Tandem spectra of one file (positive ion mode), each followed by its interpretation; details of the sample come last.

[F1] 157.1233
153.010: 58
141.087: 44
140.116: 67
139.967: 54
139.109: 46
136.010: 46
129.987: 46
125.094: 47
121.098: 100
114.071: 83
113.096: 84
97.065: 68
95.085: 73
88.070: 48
Small ions: 97.065 C6H9O+, 95.085 C7H11+. It comes off at 0.9 min.

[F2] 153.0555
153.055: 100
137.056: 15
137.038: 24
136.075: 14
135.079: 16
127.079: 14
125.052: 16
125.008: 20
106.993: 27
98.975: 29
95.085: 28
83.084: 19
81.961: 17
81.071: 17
Ion formula probably C8H9O3+. This scan alone may not settle the call. Much of the strong signal is not assigned to this ion. It comes off at 1.1 min.

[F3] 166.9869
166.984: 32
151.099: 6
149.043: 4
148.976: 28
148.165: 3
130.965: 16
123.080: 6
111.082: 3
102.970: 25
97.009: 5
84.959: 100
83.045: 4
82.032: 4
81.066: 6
Likely inorganic or metal-containing ion. Confidence 0.80. It comes off at 1.2 min.

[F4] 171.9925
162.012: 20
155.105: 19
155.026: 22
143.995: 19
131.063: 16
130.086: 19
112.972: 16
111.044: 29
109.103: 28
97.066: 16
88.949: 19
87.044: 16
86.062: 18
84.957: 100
Unknown. It comes off at 1.2 min.

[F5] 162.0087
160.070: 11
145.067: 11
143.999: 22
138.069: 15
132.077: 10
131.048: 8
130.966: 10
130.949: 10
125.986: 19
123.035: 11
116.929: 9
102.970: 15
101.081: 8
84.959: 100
Precursor loses H2O to 143.999. It comes off at 1.3 min.

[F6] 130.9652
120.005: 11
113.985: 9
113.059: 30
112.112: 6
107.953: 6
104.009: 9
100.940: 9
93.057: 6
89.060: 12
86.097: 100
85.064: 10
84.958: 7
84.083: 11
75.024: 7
Unknown. It comes off at 1.4 min.

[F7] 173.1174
173.117: 34 "precursor"
156.044: 8
155.108: 33 "C9H15O2+ (loss of H2O)"
153.975: 7
143.998: 18
137.095: 7
132.060: 7
125.987: 13
111.082: 9 "C7H11O+ (loss of C2H6O2)"
110.099: 12
109.101: 100 "C8H13+ (loss of CH2O2 + H2O)"
97.066: 11 "C6H9O+ (loss of C3H8O2)"
85.065: 9 "C5H9O+ (loss of C4H8O2)"
84.959: 54
C9H17O3+; most likely C9H16O3 as [M+H]+. No structure assigned. Confidence 0.76. It comes off at 1.7 min.
Possible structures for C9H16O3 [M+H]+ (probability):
Hexacyclonate, O=C(O)CC1(CO)CCCCC1 (9%)
7-ethyl-5-methyl-6,8-dioxabicyclo[3.2.1]octan-2-ol, CCC1OC2(C)CCC(O)C1O2 (6%)
none of these (85%)

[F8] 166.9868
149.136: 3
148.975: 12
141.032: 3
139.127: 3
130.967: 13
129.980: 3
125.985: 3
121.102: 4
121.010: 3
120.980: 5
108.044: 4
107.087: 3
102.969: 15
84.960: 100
Likely inorganic or metal-containing ion. Confidence 0.80. It comes off at 1.8 min.

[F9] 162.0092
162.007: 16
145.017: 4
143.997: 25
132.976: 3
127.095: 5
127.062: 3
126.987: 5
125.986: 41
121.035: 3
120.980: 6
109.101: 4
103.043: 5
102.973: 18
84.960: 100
Likely inorganic or metal-containing ion. Confidence 0.80. It comes off at 1.8 min.

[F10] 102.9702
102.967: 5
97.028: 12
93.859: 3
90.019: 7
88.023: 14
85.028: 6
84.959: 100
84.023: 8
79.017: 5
Precursor loses H2O to 84.959. It comes off at 1.9 min.

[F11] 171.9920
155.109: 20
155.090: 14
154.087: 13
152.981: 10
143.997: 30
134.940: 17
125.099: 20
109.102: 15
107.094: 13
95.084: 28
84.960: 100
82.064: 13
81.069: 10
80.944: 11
Precursor loses CO to 143.997. It comes off at 2.0 min.

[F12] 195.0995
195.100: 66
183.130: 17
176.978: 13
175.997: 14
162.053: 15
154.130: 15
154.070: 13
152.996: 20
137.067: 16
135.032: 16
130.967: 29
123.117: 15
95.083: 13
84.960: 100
Ion formula probably C9H16NaO3+. Another ion of the same compound would help confirm this. Much of the strong signal is not assigned to this ion. It comes off at 2.0 min.

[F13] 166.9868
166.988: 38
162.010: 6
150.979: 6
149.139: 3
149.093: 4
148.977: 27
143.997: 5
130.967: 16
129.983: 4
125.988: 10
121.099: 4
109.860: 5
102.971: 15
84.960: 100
Likely inorganic or metal-containing ion. Confidence 0.80. It comes off at 2.3 min.

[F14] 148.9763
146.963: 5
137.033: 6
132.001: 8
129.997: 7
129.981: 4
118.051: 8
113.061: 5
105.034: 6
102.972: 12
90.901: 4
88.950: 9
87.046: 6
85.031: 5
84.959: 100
Likely inorganic or metal-containing ion. Confidence 0.80. It comes off at 2.4 min.

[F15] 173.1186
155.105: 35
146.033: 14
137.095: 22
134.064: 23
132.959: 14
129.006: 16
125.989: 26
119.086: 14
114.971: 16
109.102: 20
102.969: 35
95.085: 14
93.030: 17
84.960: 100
Ion formula probably C9H17O3+. This scan alone may not settle the call. Much of the strong signal is not assigned to this ion. It comes off at 2.4 min.

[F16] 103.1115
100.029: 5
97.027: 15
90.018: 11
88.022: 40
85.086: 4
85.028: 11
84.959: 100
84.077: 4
Ion formula probably C6H15O+. Much of the strong signal is not assigned to this ion. It comes off at 2.4 min.

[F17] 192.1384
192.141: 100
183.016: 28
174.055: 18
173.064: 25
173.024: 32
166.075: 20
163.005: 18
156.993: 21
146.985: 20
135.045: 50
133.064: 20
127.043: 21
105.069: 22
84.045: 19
Precursor loses C3H9N to 133.064. Small ions: 84.045 C4H6NO+. It comes off at 2.6 min.

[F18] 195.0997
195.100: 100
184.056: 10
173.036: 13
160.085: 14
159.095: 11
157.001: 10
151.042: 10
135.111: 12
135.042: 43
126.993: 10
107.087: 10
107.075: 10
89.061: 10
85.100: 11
Ion formula probably C9H16NaO3+. It comes off at 2.6 min.

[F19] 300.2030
284.186: 15
283.176: 75 "C12H27O7+ (loss of NH3)"
283.099: 12
243.980: 12
215.053: 24
202.077: 12
177.112: 14
172.033: 11
169.099: 11
134.086: 16
133.087: 100 "C6H13O3+"
123.049: 12
89.060: 45 "C4H9O2+"
86.100: 11
[M+NH4]+ of C12H26O7; best candidate, uncertain: Hexaethylene glycol, OCCOCCOCCOCCOCCOCCO. Confidence 0.60. It comes off at 2.7 min.
Possible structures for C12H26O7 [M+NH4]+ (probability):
Hexaethylene glycol, OCCOCCOCCOCCOCCOCCO (60%)
none of these (40%)

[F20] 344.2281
328.196: 7 "C13H30NO8+ (loss of CH4)"
327.205: 92
311.077: 8
283.174: 24 "C12H27O7+ (loss of C2H7NO)"
227.964: 8
221.144: 9
195.125: 11 "C11H17NO2+•"
187.059: 7
178.115: 9
177.112: 31 "C8H17O4+"
153.091: 11 "C9H13O2+"
133.086: 100 "C6H13O3+"
108.075: 7
89.059: 89 "C4H9O2+"
[M+NH4]+ of C14H30O8, probably heptaethylene glycol, OCCOCCOCCOCCOCCOCCOCCO. Confidence 0.88. It comes off at 2.7 min.
Possible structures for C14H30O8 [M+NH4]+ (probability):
heptaethylene glycol, OCCOCCOCCOCCOCCOCCOCCO (88%)
none of these (12%)

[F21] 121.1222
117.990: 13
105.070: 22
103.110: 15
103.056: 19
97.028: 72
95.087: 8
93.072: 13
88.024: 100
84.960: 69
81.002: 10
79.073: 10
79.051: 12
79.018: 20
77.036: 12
Ion formula probably C6H17O2+. Another ion of the same compound would help confirm this. Much of the strong signal is not assigned to this ion. It comes off at 2.8 min.

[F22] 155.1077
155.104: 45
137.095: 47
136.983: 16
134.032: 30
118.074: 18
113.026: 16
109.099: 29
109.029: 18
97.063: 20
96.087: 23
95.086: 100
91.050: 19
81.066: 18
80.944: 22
The ion is C9H15O2+. It comes off at 2.8 min.

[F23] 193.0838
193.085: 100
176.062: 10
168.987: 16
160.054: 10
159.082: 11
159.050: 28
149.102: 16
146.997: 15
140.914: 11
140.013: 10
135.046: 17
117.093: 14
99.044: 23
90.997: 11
The ion is C9H14NaO3+. Another ion of the same compound would help confirm this. It comes off at 2.8 min.

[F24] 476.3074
476.312: 20 "precursor"
460.284: 11
459.277: 35
425.825: 8
415.259: 10
327.209: 11
240.181: 8
225.082: 7
221.140: 16 "C13H19NO2+•"
211.065: 10
177.112: 13 "C8H17O4+"
133.086: 66 "C6H13O3+"
89.059: 100 "C4H9O2+"
84.083: 7
[M+NH4]+ of C20H42O11, probably decaethylene glycol, OCCOCCOCCOCCOCCOCCOCCOCCOCCOCCO. Confidence 0.85. It comes off at 2.8 min.
Possible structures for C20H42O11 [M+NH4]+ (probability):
decaethylene glycol, OCCOCCOCCOCCOCCOCCOCCOCCOCCOCCO (85%)
none of these (15%)

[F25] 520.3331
503.308: 33 "C22H47O12+ (loss of NH3)"
460.291: 8
353.162: 9
351.096: 9
327.210: 22
313.086: 8
282.974: 8
221.137: 26
214.987: 7
177.112: 28 "C8H17O4+"
169.209: 7
133.086: 64 "C6H13O3+"
95.049: 11 "C6H7O+"
89.059: 100 "C4H9O2+"
[M+NH4]+ of C22H46O12, probably undecaethylene glycol, OCCOCCOCCOCCOCCOCCOCCOCCOCCOCCOCCO. Confidence 0.85. It comes off at 2.9 min.
Possible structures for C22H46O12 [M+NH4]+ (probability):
undecaethylene glycol, OCCOCCOCCOCCOCCOCCOCCOCCOCCOCCOCCO (85%)
none of these (15%)

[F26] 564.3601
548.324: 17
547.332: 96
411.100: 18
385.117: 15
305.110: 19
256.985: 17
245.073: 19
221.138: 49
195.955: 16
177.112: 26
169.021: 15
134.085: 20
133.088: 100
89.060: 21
Ion formula probably C24H54NO13+. It comes off at 2.9 min.

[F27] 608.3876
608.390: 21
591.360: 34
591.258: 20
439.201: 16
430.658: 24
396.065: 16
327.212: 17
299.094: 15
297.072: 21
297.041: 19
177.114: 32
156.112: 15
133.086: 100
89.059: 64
Ion formula probably C26H58NO14+. It comes off at 2.9 min.

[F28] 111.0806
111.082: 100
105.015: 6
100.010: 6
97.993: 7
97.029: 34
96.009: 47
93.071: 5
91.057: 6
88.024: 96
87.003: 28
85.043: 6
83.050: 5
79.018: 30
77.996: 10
Ion formula probably C7H11O+. May be an in-source fragment. Much of the strong signal is not assigned to this ion. It comes off at 2.9 min.

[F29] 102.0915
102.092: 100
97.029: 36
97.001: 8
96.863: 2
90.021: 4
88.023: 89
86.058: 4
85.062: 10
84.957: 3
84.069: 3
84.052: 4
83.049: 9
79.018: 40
Ion formula probably C5H12NO+. The call may need more than this one scan. Much of the strong signal is not assigned to this ion. It comes off at 3.0 min.

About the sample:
Acquired on: maXis
Study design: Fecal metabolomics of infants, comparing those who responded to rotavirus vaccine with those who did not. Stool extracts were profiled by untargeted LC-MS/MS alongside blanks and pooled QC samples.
Run type: blank
Data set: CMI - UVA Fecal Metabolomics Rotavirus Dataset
